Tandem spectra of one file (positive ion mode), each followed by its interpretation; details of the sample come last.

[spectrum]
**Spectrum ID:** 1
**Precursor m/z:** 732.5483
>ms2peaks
89.0604 100 "C4H9O2+"
133.0863 71 "C6H13O3+"
71.0863 33 "C5H11+"
57.0708 29 "C4H9+"
85.1019 26 "C6H13+"
149.1176 21 "C7H17O3+"
260.1733 17
87.0448 16 "C4H7O2+"
177.1128 16 "C8H17O4+"
73.0656 13 "C4H9O+"
Assignment: Likely formula C36H74O13 ([M+NH4]+, ion C36H78NO13+). Class: Organooxygen compounds. Estimated probability 0.89. Eluted at 2.7 min. Collision energy 27.5.
Structure candidates for C36H74O13 [M+NH4]+, most likely first: CCCCCCCCCCCCOCCOCCOCCOCCOCCOCCOCCOCCOCCOCCOCCOCCO 0.46 | not listed 0.54

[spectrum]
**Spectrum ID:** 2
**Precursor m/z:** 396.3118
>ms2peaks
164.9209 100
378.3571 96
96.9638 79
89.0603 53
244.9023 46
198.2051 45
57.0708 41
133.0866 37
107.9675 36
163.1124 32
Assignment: Best ion formula, uncertain: C23H42NO4+. Another ion of the same compound would help confirm this. Some main peaks are unassigned, so the spectrum may be mixed. Eluted at 2.7 min. Collision energy 27.5.

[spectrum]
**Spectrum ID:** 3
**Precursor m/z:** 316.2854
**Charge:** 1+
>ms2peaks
106.0869 100 "C4H12NO2+"
88.0764 49 "C4H10NO+"
255.2324 21 "C16H31O2+ (loss of C2H7NO)"
102.0920 19 "C5H12NO+"
216.1236 6
123.1174 6 "C9H15+"
70.0660 5 "C4H8N+"
316.2848 5 "precursor"
274.1084 4
95.0863 3
Assignment: [M+H]+ of C18H37NO3; probably N,N-bis(2-hydroxyethyl)tetradecanamide, CCCCCCCCCCCCCC(=O)N(CCO)CCO or a near isomer. Class: Fatty Acyls. Estimated probability 0.72. Eluted at 2.7 min. Collision energy 27.5.
Structure candidates for C18H37NO3 [M+H]+, most likely first: N,N-bis(2-hydroxyethyl)tetradecanamide, CCCCCCCCCCCCCC(=O)N(CCO)CCO 0.72 | not listed 0.28

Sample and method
Species: Homo sapiens
Mass spectrometer: Thermo Q Exactive Orbitrap
Sample: extract: acetonitrile phase (polar lipids); clinical group: healthy; material: adipose tissue; chromatography: Reversed phase; Thermo Accucore C18 (150 x 2.1mm,2.6um); extraction phase: ACN; sample source: Gluteal WAT
Data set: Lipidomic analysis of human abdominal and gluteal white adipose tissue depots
